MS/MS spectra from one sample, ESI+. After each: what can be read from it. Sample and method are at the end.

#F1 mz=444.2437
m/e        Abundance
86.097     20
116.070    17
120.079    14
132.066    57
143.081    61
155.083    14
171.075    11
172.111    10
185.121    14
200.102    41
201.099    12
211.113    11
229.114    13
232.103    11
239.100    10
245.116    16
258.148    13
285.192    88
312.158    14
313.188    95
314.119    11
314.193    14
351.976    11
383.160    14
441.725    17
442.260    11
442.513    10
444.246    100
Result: Fragments with one fitting formula: 143.081 C6H11N2O2+, 116.070 C5H10NO2+, 86.097 C5H12N+. Observed at 2.0 min.

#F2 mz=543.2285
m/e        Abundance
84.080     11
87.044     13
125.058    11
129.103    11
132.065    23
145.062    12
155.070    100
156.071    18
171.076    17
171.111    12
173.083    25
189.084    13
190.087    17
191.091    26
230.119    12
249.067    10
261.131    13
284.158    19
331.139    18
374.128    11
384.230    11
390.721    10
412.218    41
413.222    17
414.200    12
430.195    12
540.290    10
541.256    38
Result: Fragments with one fitting formula: 155.070 C8H11O3+, 132.065 C5H10NO3+, 87.044 C4H7O2+, 84.080 C5H10N+. Observed at 2.1 min.

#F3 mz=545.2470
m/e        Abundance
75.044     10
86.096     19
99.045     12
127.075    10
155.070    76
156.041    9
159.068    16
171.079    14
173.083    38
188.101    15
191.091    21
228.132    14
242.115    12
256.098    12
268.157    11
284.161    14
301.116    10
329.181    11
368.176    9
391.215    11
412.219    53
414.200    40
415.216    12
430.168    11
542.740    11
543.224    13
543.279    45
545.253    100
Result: Fragments with one fitting formula: 86.096 C5H12N+, 75.044 C3H7O2+. Observed at 2.1 min.

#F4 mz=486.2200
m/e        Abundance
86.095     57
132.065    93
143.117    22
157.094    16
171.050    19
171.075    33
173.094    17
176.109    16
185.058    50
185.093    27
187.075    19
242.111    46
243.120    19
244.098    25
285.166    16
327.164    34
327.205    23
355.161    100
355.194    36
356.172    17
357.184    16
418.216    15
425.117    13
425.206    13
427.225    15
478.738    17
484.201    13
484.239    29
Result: Fragments with one fitting formula: 132.065 C5H10NO3+, 86.095 C5H12N+. Observed at 2.1 min.

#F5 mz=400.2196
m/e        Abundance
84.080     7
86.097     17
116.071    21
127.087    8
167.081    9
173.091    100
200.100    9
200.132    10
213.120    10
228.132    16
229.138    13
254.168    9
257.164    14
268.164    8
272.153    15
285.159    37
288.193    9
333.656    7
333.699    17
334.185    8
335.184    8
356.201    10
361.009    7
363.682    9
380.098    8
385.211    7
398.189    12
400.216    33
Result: Fragments with one fitting formula: 127.087 C6H11N2O+, 116.071 C5H10NO2+, 84.080 C5H10N+. Observed at 2.1 min.

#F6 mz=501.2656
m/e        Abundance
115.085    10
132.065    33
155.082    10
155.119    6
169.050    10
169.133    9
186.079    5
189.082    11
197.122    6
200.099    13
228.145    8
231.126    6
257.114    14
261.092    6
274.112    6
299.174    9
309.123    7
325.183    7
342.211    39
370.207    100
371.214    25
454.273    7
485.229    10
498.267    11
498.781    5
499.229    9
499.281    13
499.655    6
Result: Fragments with one fitting formula: 132.065 C5H10NO3+, 115.085 C5H11N2O+. Observed at 2.1 min.

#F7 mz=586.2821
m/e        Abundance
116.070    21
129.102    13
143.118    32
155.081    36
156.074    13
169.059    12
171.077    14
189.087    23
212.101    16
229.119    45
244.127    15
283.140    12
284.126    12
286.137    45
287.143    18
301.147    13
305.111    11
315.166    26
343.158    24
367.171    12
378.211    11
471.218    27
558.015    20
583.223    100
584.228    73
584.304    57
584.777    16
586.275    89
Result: Fragments with one fitting formula: 143.118 C7H15N2O+, 116.070 C5H10NO2+. Observed at 2.1 min.

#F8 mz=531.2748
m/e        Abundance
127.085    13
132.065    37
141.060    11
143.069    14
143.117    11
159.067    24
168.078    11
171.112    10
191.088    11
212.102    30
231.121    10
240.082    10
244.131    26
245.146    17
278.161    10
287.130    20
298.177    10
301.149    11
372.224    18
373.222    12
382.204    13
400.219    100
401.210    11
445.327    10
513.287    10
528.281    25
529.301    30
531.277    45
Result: Fragments with one fitting formula: 132.065 C5H10NO3+. Observed at 2.1 min.

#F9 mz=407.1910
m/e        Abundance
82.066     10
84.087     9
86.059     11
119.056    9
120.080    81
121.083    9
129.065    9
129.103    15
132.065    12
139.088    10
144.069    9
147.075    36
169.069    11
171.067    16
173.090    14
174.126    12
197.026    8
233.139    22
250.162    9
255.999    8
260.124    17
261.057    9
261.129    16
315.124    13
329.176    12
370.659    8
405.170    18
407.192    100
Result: Fragments with one fitting formula: 147.075 C5H11N2O3+, 132.065 C5H10NO3+, 120.080 C8H10N+, 86.059 C4H8NO+. Observed at 2.2 min.

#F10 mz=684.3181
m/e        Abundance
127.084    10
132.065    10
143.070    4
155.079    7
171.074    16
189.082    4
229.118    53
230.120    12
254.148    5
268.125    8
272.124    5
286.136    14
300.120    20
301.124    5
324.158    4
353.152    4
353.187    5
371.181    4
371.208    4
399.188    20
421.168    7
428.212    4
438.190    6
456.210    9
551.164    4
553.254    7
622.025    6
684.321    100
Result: Fragments with one fitting formula: 143.070 C7H11O3+, 132.065 C5H10NO3+. Observed at 2.2 min.

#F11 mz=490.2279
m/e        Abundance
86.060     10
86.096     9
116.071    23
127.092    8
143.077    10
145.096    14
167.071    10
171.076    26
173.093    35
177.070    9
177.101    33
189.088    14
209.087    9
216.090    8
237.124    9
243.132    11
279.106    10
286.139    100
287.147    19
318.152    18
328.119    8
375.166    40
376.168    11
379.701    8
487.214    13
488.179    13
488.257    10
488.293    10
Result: Neutral losses: C8H13NO5 to 287.147. Fragments with one fitting formula: 171.076 C7H11N2O3+, 145.096 C6H13N2O2+, 116.071 C5H10NO2+, 86.096 C5H12N+, 86.060 C4H8NO+. Observed at 2.2 min.

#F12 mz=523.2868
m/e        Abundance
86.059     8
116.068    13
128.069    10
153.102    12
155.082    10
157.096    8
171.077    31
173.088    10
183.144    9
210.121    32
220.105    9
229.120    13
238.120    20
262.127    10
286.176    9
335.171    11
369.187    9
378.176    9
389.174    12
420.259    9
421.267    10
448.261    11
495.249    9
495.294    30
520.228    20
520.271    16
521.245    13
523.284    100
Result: Neutral losses: CO to 495.294. Fragments with one fitting formula: 153.102 C8H13N2O+, 86.059 C4H8NO+. Observed at 2.3 min.

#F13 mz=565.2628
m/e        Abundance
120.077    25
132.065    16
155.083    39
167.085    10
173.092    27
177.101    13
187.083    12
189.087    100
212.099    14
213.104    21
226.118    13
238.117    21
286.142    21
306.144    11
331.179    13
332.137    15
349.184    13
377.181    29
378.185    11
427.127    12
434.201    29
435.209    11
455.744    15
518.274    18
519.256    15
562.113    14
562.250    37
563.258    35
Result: Neutral losses: CH2O2 to 519.256. Fragments with one fitting formula: 132.065 C5H10NO3+. Observed at 2.3 min.

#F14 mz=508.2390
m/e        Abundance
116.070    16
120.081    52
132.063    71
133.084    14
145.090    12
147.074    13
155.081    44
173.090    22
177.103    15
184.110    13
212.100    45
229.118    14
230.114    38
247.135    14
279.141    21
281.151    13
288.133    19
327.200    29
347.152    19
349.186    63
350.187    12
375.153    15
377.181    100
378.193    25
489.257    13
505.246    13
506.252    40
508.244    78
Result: Fragments with one fitting formula: 120.081 C8H10N+, 116.070 C5H10NO2+. Observed at 2.3 min.

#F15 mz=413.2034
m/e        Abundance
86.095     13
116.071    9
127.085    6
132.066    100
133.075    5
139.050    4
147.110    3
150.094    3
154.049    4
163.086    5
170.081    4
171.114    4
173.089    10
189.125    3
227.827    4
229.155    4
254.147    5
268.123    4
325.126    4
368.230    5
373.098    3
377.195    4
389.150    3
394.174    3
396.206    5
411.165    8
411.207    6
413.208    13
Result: Fragments with one fitting formula: 133.075 C8H9N2+, 116.071 C5H10NO2+. Observed at 2.3 min.

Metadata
Source: Homo sapiens
MS platform: maXis impact HD
Method: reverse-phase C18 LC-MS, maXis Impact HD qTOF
Extract: 90% ethanol-water
Material: stool (fecal swab)
Dataset: American Gut Phase 1 - Metabolomics
Accession: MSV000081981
